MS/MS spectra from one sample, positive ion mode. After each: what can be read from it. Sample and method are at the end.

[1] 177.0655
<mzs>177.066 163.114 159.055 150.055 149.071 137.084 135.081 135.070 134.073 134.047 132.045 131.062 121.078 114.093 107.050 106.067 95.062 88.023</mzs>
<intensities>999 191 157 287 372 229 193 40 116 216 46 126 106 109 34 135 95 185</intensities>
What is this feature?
Likely formula C9H8N2O2 ([M+H]+, ion C9H9N2O2+). A better scan would help confirm this. (p = 0.75). tR 9 s.
Annotated peaks: 177.066 = C9H9N2O2+ (precursor); 159.055 = C9H7N2O+ (loss of H2O); 150.055 = C8H8NO2+ (loss of HCN); 149.071 = C8H9N2O+ (loss of CO); 132.045 = C8H6NO+ (loss of CH3NO); 131.062 = C8H7N2+ (loss of CH2O2); 121.078 = C7H9N2+ (loss of C2O2); 107.050 = C7H7O+ (loss of C2H2N2O); 106.067 = C7H8N+ (loss of C2HNO2); 95.062 = C5H7N2+ (loss of C4H2O2)

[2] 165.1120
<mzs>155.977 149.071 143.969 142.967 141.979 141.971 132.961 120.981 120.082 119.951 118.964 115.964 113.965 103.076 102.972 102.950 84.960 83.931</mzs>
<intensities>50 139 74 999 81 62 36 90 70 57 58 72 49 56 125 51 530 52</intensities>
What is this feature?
Ion formula C7H17O4+; adduct and structure open. A better scan would help confirm this. Some main peaks are unassigned, so the spectrum may be mixed. tR 9 s.

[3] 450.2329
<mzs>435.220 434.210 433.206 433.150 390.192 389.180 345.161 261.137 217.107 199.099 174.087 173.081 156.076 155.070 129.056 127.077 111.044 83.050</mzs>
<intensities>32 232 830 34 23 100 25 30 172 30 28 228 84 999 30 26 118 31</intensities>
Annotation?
Likely 1,4,7,14,17,20-hexaoxacyclohexacosane-8,13,21,26-tetrone, O=C1CCCCC(=O)OCCOCCOC(=O)CCCCC(=O)OCCOCCO1 (C20H32O10, [M+NH4]+). Likely class: Carboxylic acids and derivatives. (p = 0.74). tR 11 s.
Annotated peaks: 433.206 = C20H33O10+ (loss of NH3); 389.180 = C18H29O9+ (loss of C2H7NO); 217.107 = C10H17O5+; 111.044 = C6H7O2+
Structure candidates for C20H32O10 [M+NH4]+, most likely first: 1,4,7,14,17,20-hexaoxacyclohexacosane-8,13,21,26-tetrone, O=C1CCCCC(=O)OCCOCCOC(=O)CCCCC(=O)OCCOCCO1: 74%; not listed: 26%

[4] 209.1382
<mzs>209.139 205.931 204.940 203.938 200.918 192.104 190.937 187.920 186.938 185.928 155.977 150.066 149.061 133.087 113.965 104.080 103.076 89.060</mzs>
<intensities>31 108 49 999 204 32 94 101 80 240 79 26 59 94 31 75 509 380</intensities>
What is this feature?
Ion formula C9H21O5+; adduct and structure open. Some main peaks are unassigned, so the spectrum may be mixed. tR 12 s.

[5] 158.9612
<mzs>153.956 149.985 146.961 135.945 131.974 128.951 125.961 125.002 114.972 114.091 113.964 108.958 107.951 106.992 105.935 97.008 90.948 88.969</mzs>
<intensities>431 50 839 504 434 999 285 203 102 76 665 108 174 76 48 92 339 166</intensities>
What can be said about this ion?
Reads as inorganic or metal-containing ion. (p = 0.80). tR 12 s.

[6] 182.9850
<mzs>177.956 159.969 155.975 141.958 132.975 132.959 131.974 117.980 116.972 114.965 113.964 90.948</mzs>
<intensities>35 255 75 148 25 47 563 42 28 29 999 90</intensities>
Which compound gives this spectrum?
Reads as inorganic or metal-containing ion. (p = 0.80). tR 12 s.

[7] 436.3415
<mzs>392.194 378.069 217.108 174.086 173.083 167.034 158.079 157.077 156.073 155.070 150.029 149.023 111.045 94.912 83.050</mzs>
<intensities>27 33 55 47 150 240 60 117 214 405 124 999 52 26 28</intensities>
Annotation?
Likely formula C26H42O4 ([M+NH4]+, ion C26H46NO4+). Likely class: Benzene and substituted derivatives. A better scan would help confirm this. (p = 0.78). tR 12 s.
Annotated peaks: 167.034 = C8H7O4+; 149.023 = C8H5O3+; 111.045 = C6H7O2+
Structure candidates for C26H42O4 [M+NH4]+, most likely first: Dinonyl phthalate, CCCCCCCCCOC(=O)c1ccccc1C(=O)OCCCCCCCCC: 7%; dinonan-2-yl benzene-1,3-dicarboxylate, CCCCCCCC(C)OC(=O)c1cccc(C(=O)OC(C)CCCCCCC)c1: 3%; not listed: 90%

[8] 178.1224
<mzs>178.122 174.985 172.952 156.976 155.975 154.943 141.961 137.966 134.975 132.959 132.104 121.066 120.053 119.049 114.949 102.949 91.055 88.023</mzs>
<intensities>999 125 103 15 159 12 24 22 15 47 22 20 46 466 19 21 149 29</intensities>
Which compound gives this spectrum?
Best ion formula, uncertain: C11H16NO+. (p = 0.87). tR 13 s.
Annotated peaks: 178.122 = C11H16NO+ (precursor); 121.066 = C8H9O+ (loss of C3H7N); 119.049 = C8H7O+ (loss of C3H9N); 91.055 = C7H7+ (loss of C4H9NO)

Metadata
Organism: Homo sapiens
Instrument: Q Exactive
Study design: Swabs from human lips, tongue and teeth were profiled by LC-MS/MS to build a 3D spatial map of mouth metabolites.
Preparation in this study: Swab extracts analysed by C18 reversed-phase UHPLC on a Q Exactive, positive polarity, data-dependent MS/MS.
Method: C18 RP-UHPLC, Q Exactive, positive mode
Material: mouth swab
Dataset: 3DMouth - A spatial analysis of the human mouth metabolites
